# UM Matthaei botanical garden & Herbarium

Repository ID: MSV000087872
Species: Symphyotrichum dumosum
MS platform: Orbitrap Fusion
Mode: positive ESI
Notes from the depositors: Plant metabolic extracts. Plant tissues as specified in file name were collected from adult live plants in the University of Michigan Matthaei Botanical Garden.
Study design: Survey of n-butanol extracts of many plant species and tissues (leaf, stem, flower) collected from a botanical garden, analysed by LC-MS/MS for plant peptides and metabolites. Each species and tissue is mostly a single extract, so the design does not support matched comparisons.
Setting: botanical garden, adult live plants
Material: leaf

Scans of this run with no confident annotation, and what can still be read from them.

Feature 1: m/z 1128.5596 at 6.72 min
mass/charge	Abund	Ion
159.0652	999	C7H11O4+
141.0547	445	C7H9O3+
127.0391	192	C6H7O3+
457.3307	166
439.3216	125	C29H43O3+
303.1077	119	C13H19O8+
123.0442	117	C7H7O2+
145.0498	95	C6H9O4+
285.0964	87	C13H17O7+
163.0605	86	C6H11O5+
What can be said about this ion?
Tentative composition C53H87NNaO23+. Another ion of the same compound would help confirm this.

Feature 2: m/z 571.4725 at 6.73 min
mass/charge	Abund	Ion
571.4717	999	C37H63O4+ (precursor)
83.0861	386	C6H11+
97.1016	353	C7H13+
69.0706	304	C5H9+
93.0703	261	C7H9+
121.1014	240	C9H13+
81.0704	227	C6H9+
95.0859	226	C7H11+
135.1168	185	C10H15+
107.0858	163	C8H11+
What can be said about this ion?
Tentative composition C37H63O4+.

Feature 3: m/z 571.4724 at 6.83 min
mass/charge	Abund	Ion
571.4717	999	C37H63O4+ (precursor)
83.0861	415	C6H11+
97.1016	403	C7H13+
69.0706	306	C5H9+
81.0705	230	C6H9+
93.0704	230	C7H9+
95.0860	222	C7H11+
121.1013	213	C9H13+
135.1169	161	C10H15+
57.0707	151	C4H9+
Best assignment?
Tentative composition C37H63O4+.

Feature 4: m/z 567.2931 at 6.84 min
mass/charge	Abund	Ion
261.0370	999	C6H14O9P+
191.1793	496	C14H23+
271.2419	271	C20H31+
109.0286	128	C6H5O2+
98.9846	104	H4O4P+
109.1017	101	C8H13+
289.2529	99	C20H33O+
163.0601	91	C6H11O5+
163.1481	75	C12H19+
95.0857	73	C7H11+
Best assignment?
Tentative composition C26H48O11P+.

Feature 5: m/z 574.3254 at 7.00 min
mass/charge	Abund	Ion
313.2734	999	C19H37O3+
239.2367	332	C16H31O+
331.2839	219	C19H39O4+
95.0858	166	C7H11+
109.1014	102	C8H13+
81.0706	97	C6H9+
83.0861	81	C6H11+
97.1015	79	C7H13+
93.0702	57	C7H9+
121.1014	53	C9H13+
What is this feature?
A weak lead: SQMG 16:0, C25H48O11S, [M+NH4]+.

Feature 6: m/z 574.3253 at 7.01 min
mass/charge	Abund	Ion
313.2733	999	C19H37O3+
239.2369	335	C16H31O+
331.2841	207	C19H39O4+
95.0859	143	C7H11+
81.0704	93	C6H9+
97.1014	79	C7H13+
109.1013	75	C8H13+
83.0860	63	C6H11+
93.0703	53	C7H9+
123.1169	48	C9H15+
What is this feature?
A weak lead: SQMG 16:0, C25H48O11S, [M+NH4]+.

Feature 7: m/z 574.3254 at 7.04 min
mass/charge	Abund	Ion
313.2734	999	C19H37O3+
239.2368	336	C16H31O+
331.2843	211	C19H39O4+
95.0860	138	C7H11+
81.0705	91	C6H9+
109.1016	91	C8H13+
83.0860	80	C6H11+
97.1015	58	C7H13+
85.1017	54	C6H13+
121.1017	50	C9H13+
Annotation?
A weak lead: SQMG 16:0, C25H48O11S, [M+NH4]+.

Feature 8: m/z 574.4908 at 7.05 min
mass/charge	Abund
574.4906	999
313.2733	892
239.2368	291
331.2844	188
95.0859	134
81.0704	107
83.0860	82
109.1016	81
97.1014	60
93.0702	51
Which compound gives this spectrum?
Small ions: 109.1016 C8H13+, 97.1014 C7H13+, 95.0859 C7H11+, 93.0702 C7H9+, 83.0860 C6H11+, 81.0704 C6H9+. No confident formula. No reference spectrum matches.

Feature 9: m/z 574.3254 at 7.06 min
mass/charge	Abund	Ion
313.2733	999	C19H37O3+
239.2367	326	C16H31O+
331.2840	205	C19H39O4+
95.0860	128	C7H11+
81.0704	108	C6H9+
83.0861	84	C6H11+
109.1015	83	C8H13+
97.1014	69	C7H13+
85.1015	48	C6H13+
257.2458	47
What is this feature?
A weak lead: SQMG 16:0, C25H48O11S, [M+NH4]+.

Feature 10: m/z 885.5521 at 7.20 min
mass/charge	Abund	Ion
547.2339	999	C33H31N4O4+
607.2542	927	C35H35N4O6+
606.2455	226	C35H34N4O6+•
885.5589	118	C55H73N4O6+ (precursor)
579.2612	116	C34H35N4O5+
857.5506	50
Best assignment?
Tentatively Pheophytin-b, C=Cc1c(C)c2cc3nc(c4c5[nH]c(cc6nc(cc1[nH]2)C(C=O)=C6CC)c(C)c5C(=O)C4C(=O)OC)C(CCC(=O)OCC=C(C)CCCC(C)CCCC(C)CCCC(C)C)C3C or a related isomer (C55H72N4O6, [M+H]+). Class: Tetrapyrroles and derivatives.
Structure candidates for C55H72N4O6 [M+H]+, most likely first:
- Pheophytin-b, C=Cc1c(C)c2cc3nc(c4c5[nH]c(cc6nc(cc1[nH]2)C(C=O)=C6CC)c(C)c5C(=O)C4C(=O)OC)C(CCC(=O)OCC=C(C)CCCC(C)CCCC(C)CCCC(C)C)C3C: 0.67
- other: 0.33

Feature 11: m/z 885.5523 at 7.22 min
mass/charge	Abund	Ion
547.2340	999	C33H31N4O4+
607.2548	910	C35H35N4O6+
606.2473	223	C35H34N4O6+•
885.5565	110	C55H73N4O6+ (precursor)
579.2605	109	C34H35N4O5+
Which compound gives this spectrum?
Tentatively Pheophytin-b, C=Cc1c(C)c2cc3nc(c4c5[nH]c(cc6nc(cc1[nH]2)C(C=O)=C6CC)c(C)c5C(=O)C4C(=O)OC)C(CCC(=O)OCC=C(C)CCCC(C)CCCC(C)CCCC(C)C)C3C or a related isomer (C55H72N4O6, [M+H]+). Class: Tetrapyrroles and derivatives.
Structure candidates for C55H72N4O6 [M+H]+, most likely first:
- Pheophytin-b, C=Cc1c(C)c2cc3nc(c4c5[nH]c(cc6nc(cc1[nH]2)C(C=O)=C6CC)c(C)c5C(=O)C4C(=O)OC)C(CCC(=O)OCC=C(C)CCCC(C)CCCC(C)CCCC(C)C)C3C: 0.67
- other: 0.33

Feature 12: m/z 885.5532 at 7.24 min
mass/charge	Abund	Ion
607.2549	999	C35H35N4O6+
547.2336	968	C33H31N4O4+
606.2478	229	C35H34N4O6+•
579.2603	124	C34H35N4O5+
885.5536	108	C55H73N4O6+ (precursor)
857.5522	49
Identity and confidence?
Tentatively Pheophytin-b, C=Cc1c(C)c2cc3nc(c4c5[nH]c(cc6nc(cc1[nH]2)C(C=O)=C6CC)c(C)c5C(=O)C4C(=O)OC)C(CCC(=O)OCC=C(C)CCCC(C)CCCC(C)CCCC(C)C)C3C or a related isomer (C55H72N4O6, [M+H]+). Class: Tetrapyrroles and derivatives.
Structure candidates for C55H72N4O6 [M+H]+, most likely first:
- Pheophytin-b, C=Cc1c(C)c2cc3nc(c4c5[nH]c(cc6nc(cc1[nH]2)C(C=O)=C6CC)c(C)c5C(=O)C4C(=O)OC)C(CCC(=O)OCC=C(C)CCCC(C)CCCC(C)CCCC(C)C)C3C: 0.67
- other: 0.33

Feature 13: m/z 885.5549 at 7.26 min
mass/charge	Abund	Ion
607.2548	999	C35H35N4O6+
547.2338	954	C33H31N4O4+
606.2469	222	C35H34N4O6+•
579.2608	116	C34H35N4O5+
885.5507	113	C55H73N4O6+ (precursor)
857.5652	42
What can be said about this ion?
Tentatively Pheophytin-b, C=Cc1c(C)c2cc3nc(c4c5[nH]c(cc6nc(cc1[nH]2)C(C=O)=C6CC)c(C)c5C(=O)C4C(=O)OC)C(CCC(=O)OCC=C(C)CCCC(C)CCCC(C)CCCC(C)C)C3C or a related isomer (C55H72N4O6, [M+H]+). Class: Tetrapyrroles and derivatives.
Structure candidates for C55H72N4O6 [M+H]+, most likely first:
- Pheophytin-b, C=Cc1c(C)c2cc3nc(c4c5[nH]c(cc6nc(cc1[nH]2)C(C=O)=C6CC)c(C)c5C(=O)C4C(=O)OC)C(CCC(=O)OCC=C(C)CCCC(C)CCCC(C)CCCC(C)C)C3C: 0.67
- other: 0.33

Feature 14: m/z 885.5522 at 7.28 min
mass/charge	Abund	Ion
607.2547	999	C35H35N4O6+
547.2337	949	C33H31N4O4+
606.2468	226	C35H34N4O6+•
885.5531	124	C55H73N4O6+ (precursor)
579.2593	118	C34H35N4O5+
857.5585	46	C54H73N4O5+ (loss of CO)
Identity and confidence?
Tentatively Pheophytin-b, C=Cc1c(C)c2cc3nc(c4c5[nH]c(cc6nc(cc1[nH]2)C(C=O)=C6CC)c(C)c5C(=O)C4C(=O)OC)C(CCC(=O)OCC=C(C)CCCC(C)CCCC(C)CCCC(C)C)C3C or a related isomer (C55H72N4O6, [M+H]+). Class: Tetrapyrroles and derivatives.
Structure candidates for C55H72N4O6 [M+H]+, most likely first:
- Pheophytin-b, C=Cc1c(C)c2cc3nc(c4c5[nH]c(cc6nc(cc1[nH]2)C(C=O)=C6CC)c(C)c5C(=O)C4C(=O)OC)C(CCC(=O)OCC=C(C)CCCC(C)CCCC(C)CCCC(C)C)C3C: 0.67
- other: 0.33

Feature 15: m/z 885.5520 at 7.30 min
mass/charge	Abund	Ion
607.2547	999	C35H35N4O6+
547.2338	920	C33H31N4O4+
606.2468	232	C35H34N4O6+•
579.2597	126	C34H35N4O5+
885.5521	120	C55H73N4O6+ (precursor)
857.5547	47	C54H73N4O5+ (loss of CO)
What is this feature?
Tentatively Pheophytin-b, C=Cc1c(C)c2cc3nc(c4c5[nH]c(cc6nc(cc1[nH]2)C(C=O)=C6CC)c(C)c5C(=O)C4C(=O)OC)C(CCC(=O)OCC=C(C)CCCC(C)CCCC(C)CCCC(C)C)C3C or a related isomer (C55H72N4O6, [M+H]+). Class: Tetrapyrroles and derivatives.
Structure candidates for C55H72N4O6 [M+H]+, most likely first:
- Pheophytin-b, C=Cc1c(C)c2cc3nc(c4c5[nH]c(cc6nc(cc1[nH]2)C(C=O)=C6CC)c(C)c5C(=O)C4C(=O)OC)C(CCC(=O)OCC=C(C)CCCC(C)CCCC(C)CCCC(C)C)C3C: 0.67
- other: 0.33
